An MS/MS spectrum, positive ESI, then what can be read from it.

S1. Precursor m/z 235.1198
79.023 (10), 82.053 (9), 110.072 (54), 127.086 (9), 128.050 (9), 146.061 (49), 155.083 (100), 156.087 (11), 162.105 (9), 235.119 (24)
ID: Tentatively Cyclo(his-pro), O=C1C(Cc2cnc[nH]2)N=C(O)C2CCCN12 (C11H14N4O2, [M+H]+). Likely class: Carboxylic acids and derivatives. Estimated probability 0.61. RT 23 s.
Ranked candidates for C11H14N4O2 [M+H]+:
  Cyclo(his-pro), O=C1C(Cc2cnc[nH]2)N=C(O)C2CCCN12: 61%
  O=C1NC2CCCN(C2=O)C1Cc1cnc[nH]1 (in silico): 3%
  not listed: 36%
Peak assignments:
  110.072 = C5H8N3+ (C6H7NO2 lost)
  128.050 = C9H6N+ (C2H9N3O2 lost)
  146.061 = C9H8NO+ (C2H7N3O lost)
  155.083 = C7H11N2O2+ (C4H4N2 lost)
  235.119 = precursor

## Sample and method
Sample origin: Bifidobacterium longum subsp. infantis
Instrument: impact HD
Preparation in this study: Anaerobic culture in diluted BHI, 48 h; extraction with 50% methanol-water; UltiMate 3000 UPLC, Kinetex C18 column (50x2.1 mm, 1.7 um), Bruker Maxis Impact Q-TOF, ESI positive mode.
Material: bacterial culture
Treatment: no compound mix (control)
Extract: methanol-water (1:1)
Medium: diluted BHI
Strain: ATCC 15697
Time: 48 h
Setting: anaerobic
Title: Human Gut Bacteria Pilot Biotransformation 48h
